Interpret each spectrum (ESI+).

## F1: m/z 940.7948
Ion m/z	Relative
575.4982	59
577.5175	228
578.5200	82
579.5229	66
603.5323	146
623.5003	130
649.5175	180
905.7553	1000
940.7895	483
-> Tentative composition C59H106NO7+. A better scan would help confirm this. Elutes at 564 s.

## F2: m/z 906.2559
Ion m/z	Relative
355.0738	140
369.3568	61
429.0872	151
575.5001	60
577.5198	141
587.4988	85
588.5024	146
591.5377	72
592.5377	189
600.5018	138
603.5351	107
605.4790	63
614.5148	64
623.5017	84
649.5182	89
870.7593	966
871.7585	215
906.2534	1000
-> Likely siloxane background ion. A better scan would help confirm this. Elutes at 566 s.

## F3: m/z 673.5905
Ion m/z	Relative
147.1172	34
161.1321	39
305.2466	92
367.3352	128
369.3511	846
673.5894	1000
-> Likely the lipid CE 20:4 (C47H76O2, [M+H]+). A better scan would help confirm this. Elutes at 567 s.
Fragment ions: m/z 147.1172 C11H15+; m/z 161.1321 C12H17+; m/z 305.2466 C20H33O2+; m/z 367.3352 C27H43+; m/z 369.3511 C27H45+; m/z 673.5894 C47H77O2+ precursor

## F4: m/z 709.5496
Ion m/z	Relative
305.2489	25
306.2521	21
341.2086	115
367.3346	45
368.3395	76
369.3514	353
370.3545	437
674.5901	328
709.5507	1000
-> Tentative composition C47H74NaO3+. Another ion of the same compound would help confirm this. Elutes at 568 s.

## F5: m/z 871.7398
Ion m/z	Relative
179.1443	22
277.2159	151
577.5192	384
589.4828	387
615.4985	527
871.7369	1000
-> Tentative composition C55H99O7+. Elutes at 569 s.
Fragment ions: m/z 179.1443 C12H19O+; m/z 277.2159 C18H29O2+; m/z 577.5192 C37H69O4+; m/z 589.4828 C37H65O5+; m/z 615.4985 C39H67O5+; m/z 871.7369 C55H99O7+ precursor

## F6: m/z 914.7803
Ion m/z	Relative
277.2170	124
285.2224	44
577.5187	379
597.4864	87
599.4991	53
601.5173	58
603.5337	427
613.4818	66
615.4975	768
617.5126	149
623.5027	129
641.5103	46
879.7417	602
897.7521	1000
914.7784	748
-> Tentative composition C57H104NO7+. Elutes at 569 s.
Fragment ions: m/z 277.2170 C18H29O2+; m/z 285.2224 C20H29O+; m/z 577.5187 C37H69O4+; m/z 597.4864 C39H65O4+; m/z 601.5173 C39H69O4+; m/z 603.5337 C39H71O4+; m/z 613.4818 C39H65O5+; m/z 615.4975 C39H67O5+; m/z 617.5126 C39H69O5+; m/z 879.7417 C57H99O6+ loss of H2O + NH3; m/z 897.7521 C57H101O7+ loss of NH3; m/z 914.7784 C57H104NO7+ precursor

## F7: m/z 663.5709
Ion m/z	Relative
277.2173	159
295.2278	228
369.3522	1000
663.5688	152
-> Ion C45H75O3+, likely [M+H]+ of C45H74O3; structure open. Class: Steroids and steroid derivatives. Elutes at 570 s.
Fragment ions: m/z 277.2173 C18H29O2+; m/z 295.2278 C18H31O3+; m/z 369.3522 C27H45+; m/z 663.5688 C45H75O3+ precursor
Possible structures for C45H74O3 [M+H]+ (probability): CCCCCc1oc(CCCCCCC(=O)OC2CCC3(C)C(=CCC4C3CCC3(C)C(C(C)CCCC(C)C)CCC43)C2)c(C)c1C: 14%; other: 86%

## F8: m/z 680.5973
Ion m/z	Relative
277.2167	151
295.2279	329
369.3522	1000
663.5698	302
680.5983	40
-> Tentatively CCCc1oc(CCCCCCCCC(=O)OC2CCC3(C)C(=CCC4C3CCC3(C)C(C(C)CCCC(C)C)CCC43)C2)c(C)c1C or a related isomer (C45H74O3, [M+NH4]+). Class: Steroids and steroid derivatives. Elutes at 570 s.
Fragment ions: m/z 277.2167 C18H29O2+; m/z 295.2279 C18H31O3+; m/z 369.3522 C27H45+; m/z 663.5698 C45H75O3+ loss of NH3; m/z 680.5983 C45H78NO3+ precursor
Possible structures for C45H74O3 [M+NH4]+ (probability): CCCCCc1oc(CCCCCCC(=O)OC2CCC3(C)C(=CCC4C3CCC3(C)C(C(C)CCCC(C)C)CCC43)C2)c(C)c1C: 14%; CCCc1oc(CCCCCCCCC(=O)OC2CCC3(C)C(=CCC4C3CCC3(C)C(C(C)CCCC(C)C)CCC43)C2)c(C)c1C: 10%; other: 76%

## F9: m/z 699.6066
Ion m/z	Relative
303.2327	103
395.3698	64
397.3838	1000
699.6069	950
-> Tentatively CCC=CCC=CCC=CCC=CCC=CCCCC(=O)OC1CCC2(C)C(=CCC3C2CCC2(C)C(C(C)CCC(CC)C(C)C)CCC32)C1 or a related isomer (C49H78O2, [M+H]+). Class: Steroids and steroid derivatives. Elutes at 571 s.
Fragment ions: m/z 303.2327 C20H31O2+; m/z 395.3698 C29H47+; m/z 397.3838 C29H49+; m/z 699.6069 C49H79O2+ precursor
Possible structures for C49H78O2 [M+H]+ (probability): CCC=CCC=CCC=CCC=CCC=CCCCC(=O)OC1CCC2(C)C(=CCC3C2CCC2(C)C(C(C)CCC(CC)C(C)C)CCC32)C1: 53%; other: 47%

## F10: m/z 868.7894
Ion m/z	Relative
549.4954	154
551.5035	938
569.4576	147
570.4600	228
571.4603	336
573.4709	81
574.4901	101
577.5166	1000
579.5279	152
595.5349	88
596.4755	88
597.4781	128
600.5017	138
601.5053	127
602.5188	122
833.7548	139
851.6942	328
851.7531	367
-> Tentative composition C53H106NO7+. Elutes at 578 s.

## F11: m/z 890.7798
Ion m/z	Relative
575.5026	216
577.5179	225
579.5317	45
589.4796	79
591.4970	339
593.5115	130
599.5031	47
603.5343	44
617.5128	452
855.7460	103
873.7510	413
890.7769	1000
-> Tentative composition C55H104NO7+. Elutes at 578 s.
Fragment ions: m/z 575.5026 C37H67O4+; m/z 577.5179 C37H69O4+; m/z 591.4970 C37H67O5+; m/z 593.5115 C37H69O5+; m/z 603.5343 C39H71O4+; m/z 617.5128 C39H69O5+; m/z 855.7460 C55H99O6+ loss of H2O + NH3; m/z 873.7510 C55H101O7+ loss of NH3; m/z 890.7769 C55H104NO7+ precursor

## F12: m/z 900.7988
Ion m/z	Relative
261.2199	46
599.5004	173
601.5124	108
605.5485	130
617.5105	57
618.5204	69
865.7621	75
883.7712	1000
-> Tentative composition C57H106NO6+. A better scan would help confirm this. Elutes at 579 s.

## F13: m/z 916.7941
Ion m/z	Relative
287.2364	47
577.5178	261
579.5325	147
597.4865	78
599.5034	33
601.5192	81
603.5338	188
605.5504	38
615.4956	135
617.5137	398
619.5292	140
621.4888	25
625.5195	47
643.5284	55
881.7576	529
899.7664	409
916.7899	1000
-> Losses from the precursor: H2O + NH3 to 881.7576. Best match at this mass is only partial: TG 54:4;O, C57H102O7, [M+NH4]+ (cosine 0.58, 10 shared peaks). Elutes at 579 s.

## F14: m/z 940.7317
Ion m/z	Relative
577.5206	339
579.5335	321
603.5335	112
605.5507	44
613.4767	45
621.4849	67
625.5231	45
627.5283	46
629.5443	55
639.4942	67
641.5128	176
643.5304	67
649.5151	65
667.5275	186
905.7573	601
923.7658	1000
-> Ion formula C61H98NO6+; adduct and structure open. Elutes at 579 s.

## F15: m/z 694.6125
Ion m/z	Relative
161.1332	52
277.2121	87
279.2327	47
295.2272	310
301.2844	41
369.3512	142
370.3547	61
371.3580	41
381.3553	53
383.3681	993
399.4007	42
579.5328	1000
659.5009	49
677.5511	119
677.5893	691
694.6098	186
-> Ion C46H80NO3+, likely [M+NH4]+ of C46H76O3; structure open. Class: Steroids and steroid derivatives. Elutes at 580 s.
Fragment ions: m/z 161.1332 C12H17+; m/z 279.2327 C18H31O2+; m/z 295.2272 C18H31O3+; m/z 369.3512 C27H45+; m/z 383.3681 C28H47+; m/z 399.4007 C29H51+; m/z 677.5893 C46H77O3+ loss of NH3; m/z 694.6098 C46H80NO3+ precursor
Possible structures for C46H76O3 [M+NH4]+ (probability): CCCCCc1oc(CCCCCCC(=O)OC2CCC3(C)C(=CCC4C3CCC3(C)C(C(C)CCCCC(C)C)CCC43)C2)c(C)c1C (in silico): 11%; CCCCCCc1cc(C)c(CCCCCCC(=O)OC2CCC3(C)C(=CCC4C3CCC3(C)C(C(C)CCCCC(C)C)CCC43)C2)o1 (in silico): 4%; other: 85%

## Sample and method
Organism: Rattus norvegicus
Material: plasma
Genotype: high capacity runner
Feeding state: Fed
Method: reversed phase LC-QTOF
Treatment: ad libitum feeding
Time: 52 weeks of diet
Data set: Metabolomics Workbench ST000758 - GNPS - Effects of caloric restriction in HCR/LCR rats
